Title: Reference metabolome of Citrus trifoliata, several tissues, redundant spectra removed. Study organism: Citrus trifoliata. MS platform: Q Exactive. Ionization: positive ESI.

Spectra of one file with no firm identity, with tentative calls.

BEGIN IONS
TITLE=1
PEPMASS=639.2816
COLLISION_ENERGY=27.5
67.0552 36 C5H7+
79.0549 26 C6H7+
81.0707 44 C6H9+
91.0549 30 C7H7+
93.0705 34 C7H9+
95.0861 27 C7H11+
105.0702 35 C8H9+
407.2281 32
419.1869 26
421.2042 44 C29H27NO2+•
433.2045 95 C30H27NO2+•
434.2126 46 C30H28NO2+
435.2241 60 C21H31N4O6+
449.1971 72
463.2177 32 C34H27N2+
464.2216 35 C31H30NO3+
492.2166 41 C32H30NO4+
493.2195 37
507.2391 31
521.2580 61 C34H35NO4+•
551.2677 32
575.2305 27 C34H31N4O5+
579.2605 279 C34H35N4O5+
580.2645 30
597.2705 26 C34H37N4O6+
607.2545 127 C35H35N4O6+
621.2725 36 C36H37N4O6+
639.2821 999 C36H39N4O7+ (precursor)
END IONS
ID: Best ion formula, uncertain: C36H39N4O7+. Confidence 0.63.
Possible structures for C36H38N4O7 [M+H]+ (probability): CCC1=C(C)C2=NC1=CC1=NC3=C(C4=NC(=CC5=NC(=C2)C(C)=C5C)C(C)C4CCC(=O)OC)C(OC)(C(=O)OC)OC(=O)C3=C1C (in silico) (0.06) | C=CC1=C(C)C2=CC3=NC(=C(C)C3=CO)C=C3NC(=C(CC(=O)OC)C4=NC(=CC1=N2)C(C)=C4C(=O)OC)C(CCC(=O)OC)C3C (0.04) | not listed (0.90)

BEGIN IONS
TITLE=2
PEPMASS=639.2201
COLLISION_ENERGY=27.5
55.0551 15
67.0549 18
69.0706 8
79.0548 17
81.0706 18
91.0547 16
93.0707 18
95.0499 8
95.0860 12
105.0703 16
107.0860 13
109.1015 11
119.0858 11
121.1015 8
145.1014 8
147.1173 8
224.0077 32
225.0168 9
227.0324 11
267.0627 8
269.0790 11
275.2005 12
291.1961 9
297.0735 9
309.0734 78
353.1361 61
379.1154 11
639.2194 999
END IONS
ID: Small ions: 147.1173 C11H15+, 145.1014 C11H13+, 121.1015 C9H13+, 119.0858 C9H11+, 109.1015 C8H13+, 107.0860 C8H11+, 105.0703 C8H9+, 95.0860 C7H11+, 91.0547 C7H7+, 79.0548 C6H7+. Possible markers: 91.0547 (benzyl or tropylium). Tentative formulas, best first: C35H36NaO10+ 0.22. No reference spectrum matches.

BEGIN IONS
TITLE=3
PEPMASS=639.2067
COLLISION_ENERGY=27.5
69.0343 145 C4H5O+
85.0291 90 C4H5O2+
91.0548 268 C7H7+
107.0495 55 C7H7O+
119.0494 384 C8H7O+
135.0442 131 C8H7O2+
147.0442 347 C9H7O2+
153.0184 86 C7H5O4+
153.0546 41 C8H9O3+
161.0599 88 C10H9O2+
165.0184 133 C8H5O4+
175.0391 545 C10H7O3+
177.0181 46 C9H5O4+
183.0289 90 C8H7O5+
195.0289 377 C9H7O5+
203.0341 59 C11H7O4+
207.0653 999 C11H11O4+
217.0499 96 C12H9O4+
221.0447 44 C11H9O5+
245.0447 264 C13H9O5+
249.0761 54 C13H13O5+
263.0551 424 C13H11O6+
299.0925 40 C17H15O5+
317.0659 41 C16H13O7+
329.1024 69 C18H17O6+
379.1178 99 C22H19O6+
397.1273 56
451.1393 54 C25H23O8+
END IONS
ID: Best ion formula, uncertain: C33H35O13+. Confidence 0.60.
